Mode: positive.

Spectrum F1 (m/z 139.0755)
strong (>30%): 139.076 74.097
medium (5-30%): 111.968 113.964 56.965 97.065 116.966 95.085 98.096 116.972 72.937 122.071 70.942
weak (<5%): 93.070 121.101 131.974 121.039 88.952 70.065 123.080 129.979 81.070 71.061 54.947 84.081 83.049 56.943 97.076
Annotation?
Tentative composition C8H11O2+. Another ion of the same compound would help confirm this. RT 210 s.

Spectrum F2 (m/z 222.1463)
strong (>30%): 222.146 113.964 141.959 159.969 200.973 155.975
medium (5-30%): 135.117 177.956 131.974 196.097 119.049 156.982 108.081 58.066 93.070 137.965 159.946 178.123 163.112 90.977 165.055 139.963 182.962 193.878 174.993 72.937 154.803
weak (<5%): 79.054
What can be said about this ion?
Composition C11H21NNaO2+; not identified further. Another ion of the same compound would help confirm this. Much of the strong signal is not assigned to this ion. RT 208 s.

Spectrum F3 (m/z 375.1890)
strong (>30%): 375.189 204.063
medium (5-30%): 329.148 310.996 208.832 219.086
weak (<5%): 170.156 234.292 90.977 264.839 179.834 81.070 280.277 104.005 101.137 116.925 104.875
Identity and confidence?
Tentative composition C18H28N2NaO5+. Another ion of the same compound would help confirm this. RT 199 s.
Fragment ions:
- m/z 81.070 C6H9+
- m/z 204.063 C9H11NNaO3+ (C9H17NO2 lost)
- m/z 219.086 C10H14NNaO3+•
- m/z 329.148 C16H22N2NaO4+ (C2H6O lost)
- m/z 375.189 C18H28N2NaO5+ (precursor)

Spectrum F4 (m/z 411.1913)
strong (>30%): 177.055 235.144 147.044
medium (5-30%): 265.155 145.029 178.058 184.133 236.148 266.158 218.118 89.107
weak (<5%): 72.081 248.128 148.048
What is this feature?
[M+H]+ of C23H26N2O5, probably COc1cc(C=CC(=O)NCCCCNC(=O)C=Cc2ccc(O)cc2)ccc1O. Likely class: Cinnamic acids and derivatives. RT 197 s.
Fragment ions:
- m/z 89.107 C4H13N2+
- m/z 145.029 C9H5O2+
- m/z 147.044 C9H7O2+ coumaroyl acylium
- m/z 177.055 C10H9O3+ feruloyl acylium
- m/z 184.133 C10H18NO2+
- m/z 218.118 C13H16NO2+ from *CCCCNC(=O)C=Cc1ccc(O)cc1
- m/z 235.144 C13H19N2O2+ from *NCCCCNC(=O)C=Cc1ccc(O)cc1
- m/z 265.155 C14H21N2O3+ (C9H6O2 lost)
Candidates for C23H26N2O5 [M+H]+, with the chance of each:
- COc1cc(C=CC(=O)NCCCCNC(=O)C=Cc2ccc(O)cc2)ccc1O (0.71)
- Coumaroyl feruloylputrescine, COc1cc(C=CC(=O)N(CCCCN)C(=O)C=Cc2ccc(O)cc2)ccc1O (0.04)
- something else (0.25)

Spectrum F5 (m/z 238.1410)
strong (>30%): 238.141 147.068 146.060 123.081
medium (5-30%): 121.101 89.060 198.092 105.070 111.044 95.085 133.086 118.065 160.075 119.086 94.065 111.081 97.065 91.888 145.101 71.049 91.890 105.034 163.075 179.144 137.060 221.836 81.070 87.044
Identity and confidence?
C11H21NNaO3+; most likely C11H21NO3 as [M+Na]+. No structure assigned. Another ion of the same compound would help confirm this. RT 196 s.
Fragment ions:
- m/z 71.049 C4H7O+ (C7H14NNaO2 lost)
- m/z 81.070 C6H9+ (C5H12NNaO3 lost)
- m/z 87.044 C4H7O2+ (C7H14NNaO lost)
- m/z 94.065 C6H8N+ (C5H13NaO3 lost)
- m/z 95.085 C7H11+ (C4H10NNaO3 lost)
- m/z 97.065 C6H9O+ (C5H12NNaO2 lost)
- m/z 105.034 C7H5O+ (C4H16NNaO2 lost)
- m/z 105.070 C8H9+ (C3H12NNaO3 lost)
- m/z 111.044 C6H7O2+ (C5H14NNaO lost)
- m/z 111.081 C7H11O+ (C4H10NNaO2 lost)
- m/z 118.065 C8H8N+ (C3H13NaO3 lost)
- m/z 119.086 C9H11+ (C2H10NNaO3 lost)
- m/z 121.101 C9H13+ (C2H8NNaO3 lost)
- m/z 123.081 C8H11O+ (C3H10NNaO2 lost)
- m/z 137.060 C8H9O2+ (C3H12NNaO lost)
- m/z 145.101 C11H13+ (H8NNaO3 lost)
- m/z 238.141 C11H21NNaO3+ (precursor)

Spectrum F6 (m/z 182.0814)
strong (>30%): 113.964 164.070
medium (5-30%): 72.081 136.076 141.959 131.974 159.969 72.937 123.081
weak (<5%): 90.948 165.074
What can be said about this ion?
Tentative composition C9H12NO3+. Much of the strong signal is not assigned to this ion. RT 200 s.

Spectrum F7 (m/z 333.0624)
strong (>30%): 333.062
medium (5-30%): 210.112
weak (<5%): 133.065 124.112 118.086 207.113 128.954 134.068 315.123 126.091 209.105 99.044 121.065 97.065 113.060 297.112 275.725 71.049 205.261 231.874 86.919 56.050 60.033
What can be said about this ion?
Tentative composition C12H14N4NaO4S+. This scan alone may not settle the call. RT 203 s.

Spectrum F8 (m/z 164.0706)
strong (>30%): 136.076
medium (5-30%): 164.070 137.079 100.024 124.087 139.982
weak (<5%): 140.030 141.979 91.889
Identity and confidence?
Tentatively Tyrosine, NC(Cc1ccc(O)cc1)C(=O)O or a related isomer (C9H11NO3, [M+H-H2O]+). This scan alone may not settle the call. RT 199 s.
Fragment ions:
- m/z 136.076 C8H10NO+ (CO lost)
- m/z 164.070 C9H10NO2+ (precursor)

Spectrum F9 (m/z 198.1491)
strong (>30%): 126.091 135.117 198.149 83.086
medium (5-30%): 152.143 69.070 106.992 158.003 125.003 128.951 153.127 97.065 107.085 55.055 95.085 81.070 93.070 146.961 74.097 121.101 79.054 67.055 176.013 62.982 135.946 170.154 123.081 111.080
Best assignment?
Composition C11H20NO2+; not identified further. This scan alone may not settle the call. RT 195 s.
Fragment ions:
- m/z 55.055 C4H7+ (C7H13NO2 lost)
- m/z 67.055 C5H7+ (C6H13NO2 lost)
- m/z 69.070 C5H9+ (C6H11NO2 lost)
- m/z 74.097 C4H12N+ (C7H8O2 lost)
- m/z 79.054 C6H7+ (C5H13NO2 lost)
- m/z 81.070 C6H9+ (C5H11NO2 lost)
- m/z 83.086 C6H11+ (C5H9NO2 lost)
- m/z 93.070 C7H9+ (C4H11NO2 lost)
- m/z 95.085 C7H11+ (C4H9NO2 lost)
- m/z 97.065 C6H9O+ (C5H11NO lost)
- m/z 107.085 C8H11+ (C3H9NO2 lost)
- m/z 111.080 C7H11O+ (C4H9NO lost)
- m/z 121.101 C9H13+ (C2H7NO2 lost)
- m/z 123.081 C8H11O+ (C3H9NO lost)
- m/z 126.091 C7H12NO+ (C4H8O lost)
- m/z 135.117 C10H15+ (CH5NO2 lost)
- m/z 152.143 C10H18N+ (CH2O2 lost)
- m/z 153.127 C10H17O+ (CH3NO lost)
- m/z 170.154 C10H20NO+ (CO lost)
- m/z 198.149 C11H20NO2+ (precursor)
Candidates, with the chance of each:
- azacyclododecane-2,12-dione, O=C1CCCCCCCCCC(=O)N1 as [M+H]+ (0.08)
- 11-amino-11-oxoundecanoic acid, NC(=O)CCCCCCCCCC(=O)O as [M+H-H2O]+ (in silico) (0.03)
- something else (0.89)

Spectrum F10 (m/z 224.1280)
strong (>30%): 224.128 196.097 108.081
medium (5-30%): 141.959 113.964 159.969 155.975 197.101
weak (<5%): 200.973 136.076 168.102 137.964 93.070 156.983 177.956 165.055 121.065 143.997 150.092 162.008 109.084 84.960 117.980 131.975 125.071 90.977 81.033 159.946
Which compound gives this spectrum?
Tentative composition C12H18NO3+. RT 201 s.
Fragment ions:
- m/z 93.070 C7H9+ (C5H9NO3 lost)
- m/z 108.081 C7H10N+ (C5H8O3 lost)
- m/z 121.065 C8H9O+ (C4H9NO2 lost)
- m/z 136.076 C8H10NO+ (C4H8O2 lost)
- m/z 150.092 C9H12NO+ (C3H6O2 lost)
- m/z 165.055 C9H9O3+ (C3H9N lost)
- m/z 168.102 C9H14NO2+ (C3H4O lost)
- m/z 196.097 C10H14NO3+ (C2H4 lost)
- m/z 224.128 C12H18NO3+ (precursor)

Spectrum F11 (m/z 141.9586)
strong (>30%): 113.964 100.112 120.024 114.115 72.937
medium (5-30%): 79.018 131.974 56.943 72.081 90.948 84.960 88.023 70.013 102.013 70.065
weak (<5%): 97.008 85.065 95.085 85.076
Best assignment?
Likely iron adduct ion: FeC3H4NO2+. RT 205 s.

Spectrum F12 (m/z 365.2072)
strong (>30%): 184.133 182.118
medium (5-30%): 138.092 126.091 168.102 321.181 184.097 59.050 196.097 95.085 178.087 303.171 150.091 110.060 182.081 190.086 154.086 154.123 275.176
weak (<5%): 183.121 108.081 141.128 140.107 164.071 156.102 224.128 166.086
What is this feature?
Tentative composition C19H29N2O5+. This scan alone may not settle the call. RT 198 s.
Fragment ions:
- m/z 59.050 C3H7O+
- m/z 95.085 C7H11+
- m/z 108.081 C7H10N+
- m/z 110.060 C6H8NO+
- m/z 126.091 C7H12NO+
- m/z 138.092 C8H12NO+
- m/z 150.091 C9H12NO+
- m/z 154.086 C8H12NO2+
- m/z 154.123 C9H16NO+
- m/z 168.102 C9H14NO2+ (C10H15NO3 lost)
- m/z 178.087 C10H12NO2+ (C9H17NO3 lost)
- m/z 182.081 C9H12NO3+ (C10H17NO2 lost)
- m/z 182.118 C10H16NO2+ (C9H13NO3 lost)
- m/z 184.097 C9H14NO3+ (C10H15NO2 lost)
- m/z 184.133 C10H18NO2+ (C9H11NO3 lost)
- m/z 190.086 C11H12NO2+ (C8H17NO3 lost)
- m/z 196.097 C10H14NO3+ (C9H15NO2 lost)
- m/z 275.176 C16H23N2O2+ (C3H6O3 lost)
- m/z 303.171 C17H23N2O3+ (C2H6O2 lost)
- m/z 321.181 C17H25N2O4+ (C2H4O lost)

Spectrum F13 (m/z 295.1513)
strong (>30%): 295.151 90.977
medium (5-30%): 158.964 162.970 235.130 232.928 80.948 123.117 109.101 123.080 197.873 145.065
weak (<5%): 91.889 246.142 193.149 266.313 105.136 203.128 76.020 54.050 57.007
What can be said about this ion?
Composition C14H24NaO5+; not identified further. Another ion of the same compound would help confirm this. Much of the strong signal is not assigned to this ion. RT 207 s.

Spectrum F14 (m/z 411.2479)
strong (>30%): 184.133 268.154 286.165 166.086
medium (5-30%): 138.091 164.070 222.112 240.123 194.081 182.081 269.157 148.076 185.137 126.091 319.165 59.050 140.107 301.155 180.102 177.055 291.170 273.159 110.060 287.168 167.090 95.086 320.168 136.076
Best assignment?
Tentative composition C21H35N2O6+. RT 206 s.
Fragment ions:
- m/z 59.050 C3H7O+
- m/z 95.086 C7H11+
- m/z 110.060 C6H8NO+
- m/z 126.091 C7H12NO+
- m/z 136.076 C8H10NO+
- m/z 138.091 C8H12NO+
- m/z 140.107 C8H14NO+
- m/z 148.076 C9H10NO+
- m/z 164.070 C9H10NO2+
- m/z 166.086 C9H12NO2+
- m/z 177.055 C10H9O3+
- m/z 180.102 C10H14NO2+
- m/z 182.081 C9H12NO3+
- m/z 184.133 C10H18NO2+
- m/z 194.081 C10H12NO3+
- m/z 222.112 C12H16NO3+ (C9H19NO3 lost)
- m/z 240.123 C12H18NO4+ (C9H17NO2 lost)
- m/z 268.154 C14H22NO4+ (C7H13NO2 lost)
- m/z 286.165 C14H24NO5+ (C7H11NO lost)
- m/z 291.170 C16H23N2O3+ (C5H12O3 lost)

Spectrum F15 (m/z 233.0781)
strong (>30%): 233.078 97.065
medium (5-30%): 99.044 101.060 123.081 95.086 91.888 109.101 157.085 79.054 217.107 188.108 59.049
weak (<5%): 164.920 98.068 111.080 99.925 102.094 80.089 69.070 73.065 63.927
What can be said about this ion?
Tentative composition C11H14NaO4+. This scan alone may not settle the call. RT 193 s.
Fragment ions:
- m/z 59.049 C3H7O+ (C8H7NaO3 lost)
- m/z 69.070 C5H9+ (C6H5NaO4 lost)
- m/z 73.065 C4H9O+ (C7H5NaO3 lost)
- m/z 79.054 C6H7+ (C5H7NaO4 lost)
- m/z 95.086 C7H11+ (C4H3NaO4 lost)
- m/z 97.065 C6H9O+ (C5H5NaO3 lost)
- m/z 99.044 C5H7O2+ (C6H7NaO2 lost)
- m/z 101.060 C5H9O2+ (C6H5NaO2 lost)
- m/z 109.101 C8H13+ (C3HNaO4 lost)
- m/z 111.080 C7H11O+ (C4H3NaO3 lost)
- m/z 123.081 C8H11O+ (C3H3NaO3 lost)
- m/z 157.085 C8H13O3+ (C3HNaO lost)
- m/z 233.078 C11H14NaO4+ (precursor)

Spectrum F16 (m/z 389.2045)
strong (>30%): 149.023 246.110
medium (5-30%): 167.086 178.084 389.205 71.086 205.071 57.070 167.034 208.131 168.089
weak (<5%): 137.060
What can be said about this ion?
Tentative composition C19H30N2NaO5+. RT 201 s.
Fragment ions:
- m/z 57.070 C4H9+
- m/z 71.086 C5H11+
- m/z 149.023 C8H5O3+
- m/z 167.034 C8H7O4+
- m/z 167.086 C13H11+
- m/z 178.084 C8H13NNaO2+
- m/z 205.071 C9H12NNaO3+•
- m/z 208.131 C10H19NNaO2+ (C9H11NO3 lost)
- m/z 246.110 C12H17NNaO3+ (C7H13NO2 lost)
- m/z 389.205 C19H30N2NaO5+ (precursor)

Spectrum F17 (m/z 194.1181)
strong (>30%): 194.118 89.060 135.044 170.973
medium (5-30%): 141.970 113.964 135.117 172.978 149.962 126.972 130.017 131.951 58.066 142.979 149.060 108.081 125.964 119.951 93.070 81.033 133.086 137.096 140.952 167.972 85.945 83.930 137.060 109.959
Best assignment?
Tentative composition C11H16NO2+. This scan alone may not settle the call. RT 202 s.

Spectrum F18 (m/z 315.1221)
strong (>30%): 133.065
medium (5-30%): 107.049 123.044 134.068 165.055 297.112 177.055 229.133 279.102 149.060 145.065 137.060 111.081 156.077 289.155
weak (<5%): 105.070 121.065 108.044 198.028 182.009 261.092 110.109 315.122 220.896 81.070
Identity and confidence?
Tentatively 6-Hydroxyenterolactone, O=C1OCC(Cc2cccc(O)c2)C1Cc1cc(O)ccc1O or a related isomer (C18H18O5, [M+H]+). Likely class: Furanoid lignans. RT 201 s.
Fragment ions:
- m/z 105.070 C8H9+
- m/z 107.049 C7H7O+
- m/z 111.081 C7H11O+
- m/z 121.065 C8H9O+ (C10H10O4 lost)
- m/z 123.044 C7H7O2+ (C11H12O3 lost)
- m/z 133.065 C9H9O+ (C9H10O4 lost)
- m/z 137.060 C8H9O2+ (C10H10O3 lost)
- m/z 145.065 C10H9O+ (C8H10O4 lost)
- m/z 149.060 C9H9O2+ (C9H10O3 lost)
- m/z 165.055 C9H9O3+ (C9H10O2 lost)
- m/z 177.055 C10H9O3+ (C8H10O2 lost)
- m/z 279.102 C18H15O3+ (2 H2O lost)
- m/z 297.112 C18H17O4+ (H2O lost)
- m/z 315.122 C18H19O5+ (precursor)
Candidates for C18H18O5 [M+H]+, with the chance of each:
- 5-Hydroxyenterolactone, O=C1OCC(Cc2cccc(O)c2)C1Cc1cc(O)cc(O)c1 (0.26)
- 4'-Hydroxyenterolactone, O=C1OCC(Cc2ccc(O)c(O)c2)C1Cc1cccc(O)c1 (0.10)
- 4-Hydroxyenterolactone, O=C1OCC(Cc2cccc(O)c2)C1Cc1ccc(O)c(O)c1 (0.08)
- 6'-Hydroxyenterolactone, O=C1OCC(Cc2cc(O)ccc2O)C1Cc1cccc(O)c1 (0.04)
- 6-Hydroxyenterolactone, O=C1OCC(Cc2cccc(O)c2)C1Cc1cc(O)ccc1O (0.04)
- something else (0.48)

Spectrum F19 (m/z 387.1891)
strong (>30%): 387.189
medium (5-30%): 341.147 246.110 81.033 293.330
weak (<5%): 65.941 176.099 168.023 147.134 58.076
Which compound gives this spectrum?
Tentative composition C19H28N2NaO5+. This scan alone may not settle the call. RT 206 s.

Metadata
Sample origin: Homo sapiens
Acquired on: Q Exactive
Study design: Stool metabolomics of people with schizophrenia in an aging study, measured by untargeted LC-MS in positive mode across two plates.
Clinical group: schizophrenia
Material: stool
Method: positive mode, Q Exactive
Dataset: Schizophrenia and aging study
Tags: Metabolomics, Stool, LC/MS
